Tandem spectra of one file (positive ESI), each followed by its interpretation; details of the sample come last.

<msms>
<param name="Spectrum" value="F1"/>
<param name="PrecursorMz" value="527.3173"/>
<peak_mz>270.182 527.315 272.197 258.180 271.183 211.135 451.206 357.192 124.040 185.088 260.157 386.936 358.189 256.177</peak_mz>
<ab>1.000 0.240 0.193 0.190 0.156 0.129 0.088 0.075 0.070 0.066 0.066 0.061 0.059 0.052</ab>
<ann>"" "C26H48NaO9+ (precursor)" "" "" "" "C12H19O3+" "" "" "" "" "" "" "" ""</ann>
</msms>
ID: Tentatively Rha-C10-C10, CCCCCCCC(CC(=O)O)OC(=O)CC(CCCCCCC)OC1OC(C)C(O)C(O)C1O or a related isomer (C26H48O9, [M+Na]+). This scan alone may not settle the call. tR 4.3 min.
Possible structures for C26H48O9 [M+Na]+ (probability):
  0.33 Rha-C10-C10, CCCCCCCC(CC(=O)O)OC(=O)CC(CCCCCCC)OC1OC(C)C(O)C(O)C1O
  0.67 none of these

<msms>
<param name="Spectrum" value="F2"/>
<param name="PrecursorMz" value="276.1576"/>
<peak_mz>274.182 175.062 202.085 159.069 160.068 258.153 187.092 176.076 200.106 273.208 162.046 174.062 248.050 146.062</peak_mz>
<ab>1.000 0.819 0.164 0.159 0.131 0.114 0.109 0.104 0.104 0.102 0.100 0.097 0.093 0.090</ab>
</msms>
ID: Best ion formula, uncertain: C16H22NO3+. This scan alone may not settle the call. tR 4.0 min.

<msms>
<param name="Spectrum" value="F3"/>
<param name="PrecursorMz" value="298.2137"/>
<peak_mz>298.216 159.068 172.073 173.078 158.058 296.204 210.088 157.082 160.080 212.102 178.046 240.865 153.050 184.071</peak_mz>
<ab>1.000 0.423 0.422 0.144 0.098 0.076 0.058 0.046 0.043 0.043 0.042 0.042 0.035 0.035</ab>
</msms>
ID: Likely formula C20H27NO ([M+H]+, ion C20H28NO+). tR 4.3 min.

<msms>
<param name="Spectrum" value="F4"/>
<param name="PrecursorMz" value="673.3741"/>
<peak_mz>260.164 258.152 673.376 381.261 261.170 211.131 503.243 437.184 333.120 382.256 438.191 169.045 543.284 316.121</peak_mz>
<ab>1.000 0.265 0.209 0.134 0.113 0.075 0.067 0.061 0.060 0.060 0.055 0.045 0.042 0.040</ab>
<ann>"" "" "C32H58NaO13+ (precursor)" "" "" "" "" "" "C14H21O9+" "" "" "C6H10NaO4+" "C25H44NaO11+ (loss of C7H14O2)" ""</ann>
</msms>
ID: Likely formula C32H58O13 ([M+Na]+, ion C32H58NaO13+). This scan alone may not settle the call. tR 4.4 min.
Possible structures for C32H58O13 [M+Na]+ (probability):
  0.47 Rha-Rha-C10-C10, CCCCCCCC(CC(=O)O)OC(=O)CC(CCCCCCC)OC1OC(C)C(O)C(O)C1OC1OC(C)C(O)C(O)C1O
  0.04 CCCCCCCC(CC(=O)O)OC(=O)CC(CCCCCCC)OC1OC(C)C(O)C(OC2OC(C)C(O)C(O)C2O)C1O
  0.04 CCCCCCCC(CC(=O)O)OC(=O)CC(CCCCCCC)OC1(OC2OC(C)C(O)C(O)C2O)COC(C)C(O)C1O
  0.03 CCCCCC(C)C(CC(=O)O)OC(=O)CC(OC1OC(C)C(O)C(O)C1OC1OC(C)C(O)C(O)C1O)C(C)CCCCC
  0.42 none of these

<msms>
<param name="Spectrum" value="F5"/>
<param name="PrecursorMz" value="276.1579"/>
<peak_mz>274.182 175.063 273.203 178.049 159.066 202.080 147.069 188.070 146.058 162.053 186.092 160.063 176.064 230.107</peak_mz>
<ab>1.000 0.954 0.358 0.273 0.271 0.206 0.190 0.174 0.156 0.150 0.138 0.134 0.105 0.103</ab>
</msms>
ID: Ion formula C16H22NO3+; adduct and structure open. tR 4.1 min.

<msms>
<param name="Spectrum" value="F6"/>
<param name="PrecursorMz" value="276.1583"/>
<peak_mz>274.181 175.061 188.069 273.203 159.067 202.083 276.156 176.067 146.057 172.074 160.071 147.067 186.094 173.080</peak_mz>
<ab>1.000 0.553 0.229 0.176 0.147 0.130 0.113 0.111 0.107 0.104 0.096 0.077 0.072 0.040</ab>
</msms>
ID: Likely formula C16H21NO3 ([M+H]+, ion C16H22NO3+). Some main peaks are unassigned, so the spectrum may be mixed. tR 4.3 min.

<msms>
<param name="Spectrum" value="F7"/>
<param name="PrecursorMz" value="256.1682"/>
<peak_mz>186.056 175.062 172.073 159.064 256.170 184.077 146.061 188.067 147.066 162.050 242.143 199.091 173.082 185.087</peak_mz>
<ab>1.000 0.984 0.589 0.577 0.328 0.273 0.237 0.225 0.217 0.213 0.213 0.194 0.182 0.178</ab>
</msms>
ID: Ion formula C17H22NO+; adduct and structure open. May be an in-source fragment. Some main peaks are unassigned, so the spectrum may be mixed. tR 4.1 min.

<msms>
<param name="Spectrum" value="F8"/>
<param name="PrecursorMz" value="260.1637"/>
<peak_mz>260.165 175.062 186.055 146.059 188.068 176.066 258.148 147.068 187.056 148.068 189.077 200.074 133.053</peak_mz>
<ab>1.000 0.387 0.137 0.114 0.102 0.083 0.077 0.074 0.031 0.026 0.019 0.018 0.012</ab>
<ann>"C16H22NO2+ (precursor)" "" "" "C9H8NO+ (loss of C7H14O)" "C11H10NO2+ (loss of C5H12)" "" "" "" "" "" "" "" ""</ann>
</msms>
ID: Likely formula C16H21NO2 ([M+H]+, ion C16H22NO2+). tR 4.4 min.
Possible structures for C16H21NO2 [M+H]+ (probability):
  0.25 2-heptyl-3-hydroxy-4(1H)-Quinolone, CCCCCCCc1nc2ccccc2c(O)c1O
  0.75 none of these

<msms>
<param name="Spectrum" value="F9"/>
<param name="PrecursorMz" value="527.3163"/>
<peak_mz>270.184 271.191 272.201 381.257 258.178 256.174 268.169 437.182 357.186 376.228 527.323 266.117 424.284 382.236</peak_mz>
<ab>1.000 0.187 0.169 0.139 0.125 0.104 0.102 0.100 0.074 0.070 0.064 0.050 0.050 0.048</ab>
<ann>"" "" "" "C20H38NaO5+ (loss of C6H10O4)" "" "" "" "" "" "" "C26H48NaO9+ (precursor)" "" "" ""</ann>
</msms>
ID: Tentatively Rha-C10-C10, CCCCCCCC(CC(=O)O)OC(=O)CC(CCCCCCC)OC1OC(C)C(O)C(O)C1O or a related isomer (C26H48O9, [M+Na]+). tR 4.3 min.
Possible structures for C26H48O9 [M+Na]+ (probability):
  0.57 Rha-C10-C10, CCCCCCCC(CC(=O)O)OC(=O)CC(CCCCCCC)OC1OC(C)C(O)C(O)C1O
  0.43 none of these

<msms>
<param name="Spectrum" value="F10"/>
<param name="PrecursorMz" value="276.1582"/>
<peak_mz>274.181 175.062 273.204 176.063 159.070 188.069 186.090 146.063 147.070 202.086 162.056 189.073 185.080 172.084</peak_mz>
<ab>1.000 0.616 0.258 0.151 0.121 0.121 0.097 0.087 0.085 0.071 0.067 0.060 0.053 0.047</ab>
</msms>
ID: Likely formula C16H21NO3 ([M+H]+, ion C16H22NO3+). tR 4.2 min.

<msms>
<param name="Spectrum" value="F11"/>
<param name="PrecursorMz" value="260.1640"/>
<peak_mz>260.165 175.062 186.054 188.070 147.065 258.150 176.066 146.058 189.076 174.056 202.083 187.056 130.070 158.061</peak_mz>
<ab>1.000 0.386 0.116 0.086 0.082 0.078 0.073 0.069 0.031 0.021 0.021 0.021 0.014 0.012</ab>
<ann>"C16H22NO2+ (precursor)" "" "" "C11H10NO2+ (loss of C5H12)" "" "" "" "C9H8NO+ (loss of C7H14O)" "" "C10H8NO2+ (loss of C6H14)" "" "" "" ""</ann>
</msms>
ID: Likely formula C16H21NO2 ([M+H]+, ion C16H22NO2+). tR 4.4 min.
Possible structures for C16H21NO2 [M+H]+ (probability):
  0.39 2-heptyl-3-hydroxy-4(1H)-Quinolone, CCCCCCCc1nc2ccccc2c(O)c1O
  0.61 none of these

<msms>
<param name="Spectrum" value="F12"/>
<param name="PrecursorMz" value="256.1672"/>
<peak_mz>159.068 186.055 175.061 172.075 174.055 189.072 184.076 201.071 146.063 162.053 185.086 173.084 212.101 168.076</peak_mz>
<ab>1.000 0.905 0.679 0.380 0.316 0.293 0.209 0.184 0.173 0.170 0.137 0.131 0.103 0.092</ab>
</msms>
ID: Best ion formula, uncertain: C17H22NO+. Some main peaks are unassigned, so the spectrum may be mixed. tR 4.1 min.

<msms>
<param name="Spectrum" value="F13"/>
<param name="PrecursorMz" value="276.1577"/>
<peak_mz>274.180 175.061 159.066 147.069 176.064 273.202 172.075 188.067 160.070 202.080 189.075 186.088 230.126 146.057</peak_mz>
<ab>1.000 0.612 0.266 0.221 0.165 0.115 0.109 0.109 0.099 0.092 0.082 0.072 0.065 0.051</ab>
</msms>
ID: Ion formula C16H22NO3+; adduct and structure open. Some main peaks are unassigned, so the spectrum may be mixed. tR 4.2 min.

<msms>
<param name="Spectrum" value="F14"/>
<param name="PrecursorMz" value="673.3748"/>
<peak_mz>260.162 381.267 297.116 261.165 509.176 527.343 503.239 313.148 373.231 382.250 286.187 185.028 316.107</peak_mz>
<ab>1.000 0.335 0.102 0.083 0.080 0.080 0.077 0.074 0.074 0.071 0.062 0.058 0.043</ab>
<ann>"" "C22H37O5+" "C11H21O9+" "" "" "C25H51O11+ (loss of C7H7NaO2)" "" "C12H25O9+" "C21H34NaO4+" "" "" "C4H9O8+" ""</ann>
</msms>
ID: Best ion formula, uncertain: C32H58NaO13+. This scan alone may not settle the call. tR 4.2 min.
Possible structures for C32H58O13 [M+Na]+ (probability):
  0.41 Rha-Rha-C10-C10, CCCCCCCC(CC(=O)O)OC(=O)CC(CCCCCCC)OC1OC(C)C(O)C(O)C1OC1OC(C)C(O)C(O)C1O
  0.03 CCCCCCCC(CC(=O)O)OC(=O)CC(CCCCCCC)OC1OC(C)C(O)C(OC2OC(C)C(O)C(O)C2O)C1O
  0.03 CCCCCCCC(CC(=O)O)OC(=O)CC(CCCCCCC)OC1(OC2OC(C)C(O)C(O)C2O)COC(C)C(O)C1O
  0.03 CCCCCC(C)C(CC(=O)O)OC(=O)CC(OC1OC(C)C(O)C(O)C1OC1OC(C)C(O)C(O)C1O)C(C)CCCCC
  0.50 none of these

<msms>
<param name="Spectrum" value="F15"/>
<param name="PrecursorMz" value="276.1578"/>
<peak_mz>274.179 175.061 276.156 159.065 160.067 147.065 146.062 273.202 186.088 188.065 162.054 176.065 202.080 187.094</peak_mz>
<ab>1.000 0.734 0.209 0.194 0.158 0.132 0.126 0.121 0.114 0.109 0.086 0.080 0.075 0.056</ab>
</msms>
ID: Ion formula C16H22NO3+; adduct and structure open. This scan alone may not settle the call. Some main peaks are unassigned, so the spectrum may be mixed. tR 4.2 min.

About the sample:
Organism: Pseudomonas aeruginosa
MS platform: microTOF LC
This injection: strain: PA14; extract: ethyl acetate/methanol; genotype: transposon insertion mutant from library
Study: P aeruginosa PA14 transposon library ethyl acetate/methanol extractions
